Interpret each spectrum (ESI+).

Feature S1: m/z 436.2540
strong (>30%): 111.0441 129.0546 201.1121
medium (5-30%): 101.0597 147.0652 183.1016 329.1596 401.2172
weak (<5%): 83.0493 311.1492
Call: Tentatively (AA-BD)2 linear, O=C(O)CCCCC(=O)OCCCCOC(=O)CCCCC(=O)OCCCCO (C20H34O9, [M+NH4]+). Class: Hydroxy acids and derivatives. Retention 452 s.
Peaks:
- m/z 401.2172 C20H33O8+ (loss of H2O + NH3)
- m/z 201.1121 C10H17O4+
- m/z 183.1016 C10H15O3+
- m/z 147.0652 C6H11O4+
- m/z 129.0546 C6H9O3+
- m/z 111.0441 C6H7O2+
- m/z 101.0597 C5H9O2+
- m/z 83.0493 C5H7O+
Candidates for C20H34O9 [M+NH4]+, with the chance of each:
- (AA-BD)2 linear, O=C(O)CCCCC(=O)OCCCCOC(=O)CCCCC(=O)OCCCCO (0.63)
- other (0.37)

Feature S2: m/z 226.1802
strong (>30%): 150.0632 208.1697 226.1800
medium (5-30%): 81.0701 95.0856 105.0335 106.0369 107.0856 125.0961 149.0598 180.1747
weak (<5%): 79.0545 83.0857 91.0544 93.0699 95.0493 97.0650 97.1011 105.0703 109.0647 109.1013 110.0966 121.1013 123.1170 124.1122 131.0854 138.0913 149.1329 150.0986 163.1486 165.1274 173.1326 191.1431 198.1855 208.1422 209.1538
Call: Ion formula C13H24NO2+; adduct and structure open. This scan alone may not settle the call. Retention 457 s.

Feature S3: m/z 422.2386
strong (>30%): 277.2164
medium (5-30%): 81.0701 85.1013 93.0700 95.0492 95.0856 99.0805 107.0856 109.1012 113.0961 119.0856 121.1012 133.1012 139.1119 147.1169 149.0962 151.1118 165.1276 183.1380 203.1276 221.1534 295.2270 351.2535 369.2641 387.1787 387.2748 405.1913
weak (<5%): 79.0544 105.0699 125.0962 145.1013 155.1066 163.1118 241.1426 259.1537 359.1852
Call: Tentative composition C19H36NO9+. This ion alone may not settle the call. Retention 458 s.
Peaks:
- m/z 295.2270 C18H31O3+
- m/z 277.2164 C18H29O2+
- m/z 259.1537 C13H23O5+
- m/z 241.1426 C13H21O4+
- m/z 221.1534 C14H21O2+
- m/z 203.1276 C10H19O4+
- m/z 183.1380 C11H19O2+
- m/z 165.1276 C11H17O+
- m/z 163.1118 C11H15O+
- m/z 155.1066 C9H15O2+
- m/z 151.1118 C10H15O+
- m/z 149.0962 C10H13O+
- m/z 147.1169 C11H15+
- m/z 145.1013 C11H13+
- m/z 139.1119 C9H15O+
- m/z 133.1012 C10H13+
- m/z 125.0962 C8H13O+
- m/z 121.1012 C9H13+
- m/z 119.0856 C9H11+
- m/z 113.0961 C7H13O+
- m/z 109.1012 C8H13+
- m/z 107.0856 C8H11+
- m/z 105.0699 C8H9+
- m/z 99.0805 C6H11O+
- m/z 95.0856 C7H11+
- m/z 95.0492 C6H7O+
- m/z 93.0700 C7H9+
- m/z 85.1013 C6H13+
- m/z 81.0701 C6H9+
- m/z 79.0544 C6H7+

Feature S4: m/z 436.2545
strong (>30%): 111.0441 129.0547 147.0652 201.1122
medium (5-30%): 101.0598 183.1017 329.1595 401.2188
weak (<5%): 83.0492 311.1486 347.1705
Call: Tentatively (AA-BD)2 linear, O=C(O)CCCCC(=O)OCCCCOC(=O)CCCCC(=O)OCCCCO (C20H34O9, [M+NH4]+). Class: Hydroxy acids and derivatives. Retention 463 s.
Peaks:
- m/z 201.1122 C10H17O4+
- m/z 183.1017 C10H15O3+
- m/z 147.0652 C6H11O4+
- m/z 129.0547 C6H9O3+
- m/z 111.0441 C6H7O2+
- m/z 101.0598 C5H9O2+
- m/z 83.0492 C5H7O+
Candidates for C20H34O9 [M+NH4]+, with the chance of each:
- (AA-BD)2 linear, O=C(O)CCCCC(=O)OCCCCOC(=O)CCCCC(=O)OCCCCO (0.63)
- other (0.37)

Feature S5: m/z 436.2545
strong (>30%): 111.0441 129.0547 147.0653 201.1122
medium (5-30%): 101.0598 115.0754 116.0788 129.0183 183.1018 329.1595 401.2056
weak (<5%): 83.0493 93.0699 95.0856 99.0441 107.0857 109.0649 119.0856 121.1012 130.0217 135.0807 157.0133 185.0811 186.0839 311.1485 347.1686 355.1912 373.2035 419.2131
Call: Tentatively (AA-BD)2 linear, O=C(O)CCCCC(=O)OCCCCOC(=O)CCCCC(=O)OCCCCO (C20H34O9, [M+NH4]+). Class: Hydroxy acids and derivatives. Retention 470 s.
Peaks:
- m/z 201.1122 C10H17O4+
- m/z 183.1018 C10H15O3+
- m/z 147.0653 C6H11O4+
- m/z 129.0547 C6H9O3+
- m/z 129.0183 C5H5O4+
- m/z 115.0754 C6H11O2+
- m/z 111.0441 C6H7O2+
- m/z 101.0598 C5H9O2+
- m/z 83.0493 C5H7O+
Candidates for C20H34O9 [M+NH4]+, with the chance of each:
- (AA-BD)2 linear, O=C(O)CCCCC(=O)OCCCCOC(=O)CCCCC(=O)OCCCCO (0.61)
- other (0.39)

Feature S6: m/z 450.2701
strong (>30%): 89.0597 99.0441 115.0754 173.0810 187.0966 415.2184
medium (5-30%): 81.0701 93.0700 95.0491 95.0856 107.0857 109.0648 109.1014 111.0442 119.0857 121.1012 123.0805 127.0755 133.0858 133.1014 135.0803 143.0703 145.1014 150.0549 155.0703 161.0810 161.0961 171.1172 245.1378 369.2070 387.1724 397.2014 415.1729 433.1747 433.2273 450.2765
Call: Tentative composition C21H40NO9+. Retention 471 s.
Peaks:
- m/z 245.1378 C12H21O5+
- m/z 187.0966 C9H15O4+
- m/z 173.0810 C8H13O4+
- m/z 171.1172 C13H15+
- m/z 161.0961 C11H13O+
- m/z 161.0810 C7H13O4+
- m/z 155.0703 C8H11O3+
- m/z 150.0549 C8H8NO2+
- m/z 145.1014 C11H13+
- m/z 143.0703 C7H11O3+
- m/z 135.0803 C9H11O+
- m/z 133.1014 C10H13+
- m/z 133.0858 C6H13O3+
- m/z 127.0755 C7H11O2+
- m/z 123.0805 C8H11O+
- m/z 121.1012 C9H13+
- m/z 119.0857 C9H11+
- m/z 115.0754 C6H11O2+
- m/z 111.0442 C6H7O2+
- m/z 109.1014 C8H13+
- m/z 109.0648 C7H9O+
- m/z 107.0857 C8H11+
- m/z 99.0441 C5H7O2+
- m/z 95.0856 C7H11+
- m/z 95.0491 C6H7O+
- m/z 93.0700 C7H9+
- m/z 89.0597 C4H9O2+
- m/z 81.0701 C6H9+

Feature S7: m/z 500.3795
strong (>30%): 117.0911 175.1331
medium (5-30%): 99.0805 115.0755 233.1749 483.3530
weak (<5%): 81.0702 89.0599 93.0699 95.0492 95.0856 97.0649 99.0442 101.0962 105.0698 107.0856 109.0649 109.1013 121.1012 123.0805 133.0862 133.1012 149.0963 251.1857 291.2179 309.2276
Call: [M+NH4]+ of C24H50O9, probably PPG (8), CC(O)COC(C)COC(C)COC(C)COC(C)COC(C)COC(C)COC(C)CO. Class: Organooxygen compounds. Retention 472 s.
Peaks:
- m/z 483.3530 C24H51O9+ (loss of NH3)
- m/z 233.1749 C12H25O4+
- m/z 175.1331 C9H19O3+
- m/z 117.0911 C6H13O2+
- m/z 115.0755 C6H11O2+
- m/z 99.0805 C6H11O+
- m/z 89.0599 C4H9O2+ (piece *COC(C)CO)
Candidates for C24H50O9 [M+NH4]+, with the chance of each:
- PPG (8), CC(O)COC(C)COC(C)COC(C)COC(C)COC(C)COC(C)COC(C)CO (0.75)
- OCCCOCCCOCCCOCCCOCCCOCCCOCCCOCCCO (0.05)
- CC(O)COC(C)COC(C)COC(C)COCC(C)OCC(C)OCC(C)OCC(C)O (0.04)
- other (0.16)

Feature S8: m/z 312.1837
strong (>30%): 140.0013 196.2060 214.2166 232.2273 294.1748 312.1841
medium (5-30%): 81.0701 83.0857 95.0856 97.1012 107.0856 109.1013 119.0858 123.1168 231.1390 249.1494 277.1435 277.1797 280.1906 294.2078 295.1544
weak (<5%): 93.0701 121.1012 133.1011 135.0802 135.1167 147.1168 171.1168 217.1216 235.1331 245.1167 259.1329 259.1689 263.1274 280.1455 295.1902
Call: Losses from the precursor: SO3 to 232.2273. Small ions: 123.1168 C9H15+, 119.0858 C9H11+, 109.1013 C8H13+, 107.0856 C8H11+, 97.1012 C7H13+, 95.0856 C7H11+, 83.0857 C6H11+, 81.0701 C6H9+. Retention 478 s.

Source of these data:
Source given for the study: environmental samples
Acquired on: Q Exactive
Study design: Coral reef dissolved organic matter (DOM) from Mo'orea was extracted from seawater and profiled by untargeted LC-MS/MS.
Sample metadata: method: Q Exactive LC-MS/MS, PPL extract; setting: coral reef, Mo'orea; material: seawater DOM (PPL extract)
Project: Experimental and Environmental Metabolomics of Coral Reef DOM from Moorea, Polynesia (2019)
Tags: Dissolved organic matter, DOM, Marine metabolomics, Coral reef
